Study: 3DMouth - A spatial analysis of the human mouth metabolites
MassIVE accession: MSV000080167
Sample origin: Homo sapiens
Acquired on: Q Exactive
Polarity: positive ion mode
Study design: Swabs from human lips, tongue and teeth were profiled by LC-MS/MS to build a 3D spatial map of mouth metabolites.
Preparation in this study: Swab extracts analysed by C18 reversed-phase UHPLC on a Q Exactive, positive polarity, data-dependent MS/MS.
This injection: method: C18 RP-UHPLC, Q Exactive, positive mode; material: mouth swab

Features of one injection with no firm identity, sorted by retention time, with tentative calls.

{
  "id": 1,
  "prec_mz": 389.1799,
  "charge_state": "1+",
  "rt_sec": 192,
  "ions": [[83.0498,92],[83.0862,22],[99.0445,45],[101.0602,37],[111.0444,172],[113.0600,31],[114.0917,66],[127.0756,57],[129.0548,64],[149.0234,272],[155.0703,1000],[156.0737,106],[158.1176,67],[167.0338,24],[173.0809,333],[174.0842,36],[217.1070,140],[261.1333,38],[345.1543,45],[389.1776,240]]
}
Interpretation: [M+H]+ of C18H28O9; best candidate, uncertain: 1,4,7,14,17-pentaoxacyclotricosane-8,13,18,23-tetrone, O=C1CCCCC(=O)OCCOC(=O)CCCCC(=O)OCCOCCO1. (p = 0.65).
Possible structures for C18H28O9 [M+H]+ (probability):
- 1,4,7,14,17-pentaoxacyclotricosane-8,13,18,23-tetrone, O=C1CCCCC(=O)OCCOC(=O)CCCCC(=O)OCCOCCO1, p=65%
- something else, p=35%
Peaks:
- 83.0498: C5H7O+
- 99.0445: C5H7O2+
- 111.0444: C6H7O2+
- 127.0756: C7H11O2+
- 129.0548: C6H9O3+
- 149.0234: C8H5O3+
- 217.1070: C10H17O5+ (C8H12O4 lost)
- 345.1543: C16H25O8+ (C2H4O lost)
- 389.1776: C18H29O9+ (precursor)

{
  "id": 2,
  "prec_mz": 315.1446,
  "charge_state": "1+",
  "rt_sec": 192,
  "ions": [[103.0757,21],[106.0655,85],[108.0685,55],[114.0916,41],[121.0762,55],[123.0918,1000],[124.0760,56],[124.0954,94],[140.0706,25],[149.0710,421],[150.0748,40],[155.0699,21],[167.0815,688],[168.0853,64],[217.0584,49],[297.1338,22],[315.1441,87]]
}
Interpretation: Ranked ion formulas (unconfirmed): C16H19N4O3+ (score 0.17, explains 84%). Fragments with one fitting formula: 123.0918 C7H11N2+, 121.0762 C7H9N2+, 106.0655 C7H8N+.

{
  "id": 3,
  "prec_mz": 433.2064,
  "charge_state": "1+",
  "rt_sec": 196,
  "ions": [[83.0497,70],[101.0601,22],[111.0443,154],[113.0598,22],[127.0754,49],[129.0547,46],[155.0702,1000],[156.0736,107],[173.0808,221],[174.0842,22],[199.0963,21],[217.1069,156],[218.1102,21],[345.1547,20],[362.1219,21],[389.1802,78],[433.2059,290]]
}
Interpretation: [M+H]+ of C20H32O10; best candidate, uncertain: 1,4,7,14,17,20-hexaoxacyclohexacosane-8,13,21,26-tetrone, O=C1CCCCC(=O)OCCOCCOC(=O)CCCCC(=O)OCCOCCO1. Likely class: Carboxylic acids and derivatives. (p = 0.67).
Possible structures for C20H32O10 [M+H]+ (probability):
- 1,4,7,14,17,20-hexaoxacyclohexacosane-8,13,21,26-tetrone, O=C1CCCCC(=O)OCCOCCOC(=O)CCCCC(=O)OCCOCCO1, p=67%
- something else, p=33%
Peaks:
- 83.0497: C5H7O+
- 111.0443: C6H7O2+
- 127.0754: C7H11O2+
- 129.0547: C6H9O3+
- 217.1069: C10H17O5+
- 389.1802: C18H29O9+ (C2H4O lost)
- 433.2059: C20H33O10+ (precursor)

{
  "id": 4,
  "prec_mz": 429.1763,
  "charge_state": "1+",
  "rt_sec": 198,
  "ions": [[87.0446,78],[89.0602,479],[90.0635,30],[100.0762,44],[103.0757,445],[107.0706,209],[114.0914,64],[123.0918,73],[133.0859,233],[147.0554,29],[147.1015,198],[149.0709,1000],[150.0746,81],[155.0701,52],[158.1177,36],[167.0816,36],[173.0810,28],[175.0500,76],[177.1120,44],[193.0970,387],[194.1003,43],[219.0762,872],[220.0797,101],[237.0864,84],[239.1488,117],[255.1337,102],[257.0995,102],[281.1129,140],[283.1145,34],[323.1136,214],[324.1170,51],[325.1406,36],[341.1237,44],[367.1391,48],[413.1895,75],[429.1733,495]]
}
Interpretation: Ion formula probably C21H25N4O6+. (p = 0.56).
Possible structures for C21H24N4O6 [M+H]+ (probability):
- Cc1ccc(NC(=O)Nc2ccc(C)c(NC(=O)OCCOCCO)c2)cc1N=C=O (in silico), p=14%
- something else, p=86%
Peaks:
- 87.0446: C4H7O2+
- 100.0762: C5H10NO+
- 103.0757: C5H11O2+
- 107.0706: C4H11O3+
- 114.0914: C6H12NO+
- 123.0918: C7H11N2+
- 147.1015: C7H15O3+
- 149.0709: C8H9N2O+
- 175.0500: C9H7N2O2+
- 193.0970: C10H13N2O2+
- 219.0762: C11H11N2O3+
- 237.0864: C11H13N2O4+ (C10H12N2O2 lost)
- 255.1337: C12H19N2O4+ (C9H6N2O2 lost)
- 281.1129: C13H17N2O5+ (C8H8N2O lost)
- 323.1136: C17H15N4O3+ (C4H10O3 lost)
- 341.1237: C17H17N4O4+ (C4H8O2 lost)
- 367.1391: C19H19N4O4+ (C2H6O2 lost)
- 429.1733: C21H25N4O6+ (precursor)

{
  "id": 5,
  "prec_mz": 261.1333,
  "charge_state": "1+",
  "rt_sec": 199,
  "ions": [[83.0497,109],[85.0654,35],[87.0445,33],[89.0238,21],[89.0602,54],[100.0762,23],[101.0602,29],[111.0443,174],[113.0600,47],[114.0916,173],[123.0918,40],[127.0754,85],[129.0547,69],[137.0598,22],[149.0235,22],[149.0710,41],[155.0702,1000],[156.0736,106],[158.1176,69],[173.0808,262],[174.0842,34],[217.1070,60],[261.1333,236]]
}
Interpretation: Probably not a sample metabolite as such: magnesium adduct ion, MgC12H19N3O2+. (p = 0.65)

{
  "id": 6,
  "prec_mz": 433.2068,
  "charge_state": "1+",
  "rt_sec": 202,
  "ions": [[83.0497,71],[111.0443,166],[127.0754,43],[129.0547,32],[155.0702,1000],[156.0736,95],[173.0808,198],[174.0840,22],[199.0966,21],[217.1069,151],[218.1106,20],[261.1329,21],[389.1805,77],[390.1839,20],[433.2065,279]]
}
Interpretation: Tentatively 1,4,7,14,17,20-hexaoxacyclohexacosane-8,13,21,26-tetrone, O=C1CCCCC(=O)OCCOCCOC(=O)CCCCC(=O)OCCOCCO1 or a related isomer (C20H32O10, [M+H]+). Likely class: Carboxylic acids and derivatives. (p = 0.52).
Possible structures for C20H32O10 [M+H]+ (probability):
- 1,4,7,14,17,20-hexaoxacyclohexacosane-8,13,21,26-tetrone, O=C1CCCCC(=O)OCCOCCOC(=O)CCCCC(=O)OCCOCCO1, p=39%
- something else, p=61%
Peaks:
- 83.0497: C5H7O+
- 111.0443: C6H7O2+
- 127.0754: C7H11O2+
- 217.1069: C10H17O5+
- 389.1805: C18H29O9+ (C2H4O lost)
- 433.2065: C20H33O10+ (precursor)

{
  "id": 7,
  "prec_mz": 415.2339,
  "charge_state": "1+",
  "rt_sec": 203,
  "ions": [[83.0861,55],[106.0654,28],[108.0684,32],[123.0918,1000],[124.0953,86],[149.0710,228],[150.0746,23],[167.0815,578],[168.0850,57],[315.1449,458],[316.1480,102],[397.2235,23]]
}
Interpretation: Ion formula probably C22H31N4O4+. (p = 0.78).
Peaks:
- 83.0861: C6H11+
- 123.0918: C7H11N2+
- 149.0710: C8H9N2O+
- 167.0815: C8H11N2O2+
- 315.1449: C16H19N4O3+ (C6H12O lost)

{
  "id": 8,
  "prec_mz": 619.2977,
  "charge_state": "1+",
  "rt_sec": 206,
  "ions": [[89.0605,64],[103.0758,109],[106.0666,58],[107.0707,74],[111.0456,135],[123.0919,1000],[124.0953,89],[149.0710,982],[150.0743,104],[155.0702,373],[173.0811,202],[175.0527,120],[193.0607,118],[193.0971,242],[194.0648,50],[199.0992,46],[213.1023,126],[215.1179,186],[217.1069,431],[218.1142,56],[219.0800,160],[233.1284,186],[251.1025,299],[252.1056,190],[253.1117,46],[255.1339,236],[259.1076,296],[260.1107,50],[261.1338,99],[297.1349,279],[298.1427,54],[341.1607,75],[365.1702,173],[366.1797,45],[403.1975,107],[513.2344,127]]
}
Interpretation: Fragments with one fitting formula: 123.0919 C7H11N2+, 107.0707 C4H11O3+, 89.0605 C4H9O2+.

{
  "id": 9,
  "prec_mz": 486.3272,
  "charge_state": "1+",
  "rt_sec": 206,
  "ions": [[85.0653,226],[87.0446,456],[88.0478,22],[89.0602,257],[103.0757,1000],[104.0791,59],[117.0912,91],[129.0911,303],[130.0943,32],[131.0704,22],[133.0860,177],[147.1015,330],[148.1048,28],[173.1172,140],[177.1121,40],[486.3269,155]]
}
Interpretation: [M+NH4]+ of C22H44O10; best candidate, uncertain: C=CCOCCOCCOCCOCCOCCOCCOCCOCCOCCOC. Likely class: Organooxygen compounds. (p = 0.61).
Possible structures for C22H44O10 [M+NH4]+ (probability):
- C=CCOCCOCCOCCOCCOCCOCCOCCOCCOCCOC, p=61%
- something else, p=39%
Peaks:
- 85.0653: C5H9O+
- 87.0446: C4H7O2+
- 89.0602: C4H9O2+
- 103.0757: C5H11O2+
- 117.0912: C6H13O2+
- 129.0911: C7H13O2+
- 133.0860: C6H13O3+
- 147.1015: C7H15O3+
- 173.1172: C9H17O3+
- 177.1121: C8H17O4+
- 486.3269: C22H48NO10+ (precursor)

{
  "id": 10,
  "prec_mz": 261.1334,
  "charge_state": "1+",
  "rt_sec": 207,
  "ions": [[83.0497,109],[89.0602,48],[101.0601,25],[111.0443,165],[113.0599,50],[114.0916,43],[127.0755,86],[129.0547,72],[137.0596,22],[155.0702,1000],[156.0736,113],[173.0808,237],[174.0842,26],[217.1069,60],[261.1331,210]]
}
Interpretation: Probably not a sample metabolite as such: magnesium adduct ion, MgC12H19N3O2+. (p = 0.65)

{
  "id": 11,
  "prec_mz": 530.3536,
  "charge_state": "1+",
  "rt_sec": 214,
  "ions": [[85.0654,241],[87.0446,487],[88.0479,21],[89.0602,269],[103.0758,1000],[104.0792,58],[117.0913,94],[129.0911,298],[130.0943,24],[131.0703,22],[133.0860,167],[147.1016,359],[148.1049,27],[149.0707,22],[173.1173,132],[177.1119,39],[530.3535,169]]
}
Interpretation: [M+NH4]+ of C24H48O11; best candidate, uncertain: C=CCOCCOCCOCCOCCOCCOCCOCCOCCOCCOCCOC. (p = 0.52).
Possible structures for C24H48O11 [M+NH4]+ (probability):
- C=CCOCCOCCOCCOCCOCCOCCOCCOCCOCCOCCOC, p=52%
- C=COCCCOCCOCCOCCOCCOCCOCCOCCOCCOCCOC, p=3%
- something else, p=45%
Peaks:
- 85.0654: C5H9O+
- 87.0446: C4H7O2+
- 89.0602: C4H9O2+
- 103.0758: C5H11O2+
- 117.0913: C6H13O2+
- 129.0911: C7H13O2+
- 133.0860: C6H13O3+
- 147.1016: C7H15O3+
- 173.1173: C9H17O3+
- 530.3535: C24H52NO11+ (precursor)

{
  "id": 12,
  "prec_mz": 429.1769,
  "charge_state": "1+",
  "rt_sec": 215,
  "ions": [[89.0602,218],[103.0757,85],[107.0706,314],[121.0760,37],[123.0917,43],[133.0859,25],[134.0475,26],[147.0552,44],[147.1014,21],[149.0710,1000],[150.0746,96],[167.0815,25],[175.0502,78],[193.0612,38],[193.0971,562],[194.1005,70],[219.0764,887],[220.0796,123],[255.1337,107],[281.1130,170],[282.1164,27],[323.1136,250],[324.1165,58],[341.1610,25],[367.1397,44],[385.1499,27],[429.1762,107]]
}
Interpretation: Ion formula probably C21H25N4O6+. (p = 0.56).
Possible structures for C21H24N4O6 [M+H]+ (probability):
- Cc1ccc(NC(=O)Nc2ccc(C)c(NC(=O)OCCOCCO)c2)cc1N=C=O (in silico), p=14%
- something else, p=86%
Peaks:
- 103.0757: C5H11O2+
- 107.0706: C4H11O3+
- 123.0917: C7H11N2+
- 147.0552: C8H7N2O+
- 149.0710: C8H9N2O+
- 175.0502: C9H7N2O2+
- 193.0971: C10H13N2O2+
- 219.0764: C11H11N2O3+
- 255.1337: C12H19N2O4+ (C9H6N2O2 lost)
- 281.1130: C13H17N2O5+ (C8H8N2O lost)
- 323.1136: C17H15N4O3+ (C4H10O3 lost)
- 367.1397: C19H19N4O4+ (C2H6O2 lost)
- 429.1762: C21H25N4O6+ (precursor)

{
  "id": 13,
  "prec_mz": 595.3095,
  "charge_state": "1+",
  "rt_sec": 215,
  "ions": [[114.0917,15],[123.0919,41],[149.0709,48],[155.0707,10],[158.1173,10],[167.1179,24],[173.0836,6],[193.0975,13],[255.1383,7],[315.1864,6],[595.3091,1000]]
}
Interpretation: The ion is C26H52KO12+. This ion alone may not settle the call.

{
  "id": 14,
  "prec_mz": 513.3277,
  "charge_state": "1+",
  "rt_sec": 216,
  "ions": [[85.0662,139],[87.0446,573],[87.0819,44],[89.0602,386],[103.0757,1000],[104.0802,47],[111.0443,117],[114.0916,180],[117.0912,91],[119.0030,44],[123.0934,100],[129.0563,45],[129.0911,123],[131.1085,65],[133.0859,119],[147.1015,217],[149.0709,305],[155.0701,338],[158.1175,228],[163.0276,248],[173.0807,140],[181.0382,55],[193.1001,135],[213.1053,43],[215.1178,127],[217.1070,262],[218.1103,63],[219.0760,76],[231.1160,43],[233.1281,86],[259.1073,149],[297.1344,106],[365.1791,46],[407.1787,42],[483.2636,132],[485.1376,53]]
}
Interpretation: Likely formula C24H48O11 ([M+H]+, ion C24H49O11+). (p = 0.90).
Possible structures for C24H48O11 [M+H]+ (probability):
- C=CCOCCOCCOCCOCCOCCOCCOCCOCCOCCOCCOC, p=14%
- something else, p=86%
Peaks:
- 87.0446: C4H7O2+
- 89.0602: C4H9O2+
- 103.0757: C5H11O2+
- 111.0443: C6H7O2+
- 117.0912: C6H13O2+
- 129.0911: C7H13O2+
- 133.0859: C6H13O3+
- 147.1015: C7H15O3+
- 217.1070: C10H17O5+
- 231.1160: C18H15+

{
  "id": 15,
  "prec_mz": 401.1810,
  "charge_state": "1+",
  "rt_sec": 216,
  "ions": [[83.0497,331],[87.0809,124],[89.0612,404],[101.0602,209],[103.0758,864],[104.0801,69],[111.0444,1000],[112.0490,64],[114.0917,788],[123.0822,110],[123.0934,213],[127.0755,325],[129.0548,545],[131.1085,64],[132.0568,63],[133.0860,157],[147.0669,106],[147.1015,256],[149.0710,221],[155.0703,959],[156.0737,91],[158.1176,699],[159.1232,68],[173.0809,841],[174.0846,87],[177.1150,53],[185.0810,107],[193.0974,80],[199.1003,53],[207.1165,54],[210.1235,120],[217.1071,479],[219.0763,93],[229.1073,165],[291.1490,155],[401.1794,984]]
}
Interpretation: Ion formula probably C17H30NaO9+. This ion alone may not settle the call. (p = 0.55).
Peaks:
- 83.0497: C5H7O+
- 87.0809: C5H11O+
- 101.0602: C5H9O2+
- 103.0758: C5H11O2+
- 111.0444: C6H7O2+
- 127.0755: C7H11O2+
- 129.0548: C6H9O3+
- 133.0860: C6H13O3+
- 147.1015: C7H15O3+
- 185.0810: C9H13O4+
- 207.1165: C16H15+ (CH15NaO9 lost)
- 217.1071: C10H17O5+ (C7H13NaO4 lost)
- 229.1073: C11H17O5+ (C6H13NaO4 lost)
- 401.1794: C17H30NaO9+ (precursor)

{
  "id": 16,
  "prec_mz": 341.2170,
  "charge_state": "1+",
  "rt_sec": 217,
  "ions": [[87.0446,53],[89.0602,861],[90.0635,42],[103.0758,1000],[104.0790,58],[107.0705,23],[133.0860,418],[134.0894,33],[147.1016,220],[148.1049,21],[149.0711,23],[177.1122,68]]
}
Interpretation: Tentatively COCCOCCOCCOCCOCCOCCOCCO or a related isomer (C15H32O8, [M+H]+). Likely class: Organooxygen compounds. (p = 0.52).
Possible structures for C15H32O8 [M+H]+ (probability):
- COCCOCCOCCOCCOCCOCCOCCO, p=50%
- something else, p=50%
Peaks:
- 87.0446: C4H7O2+
- 89.0602: C4H9O2+
- 103.0758: C5H11O2+
- 133.0860: C6H13O3+
- 147.1016: C7H15O3+ (C8H18O5 lost)
- 177.1122: C8H17O4+ (C7H16O4 lost)
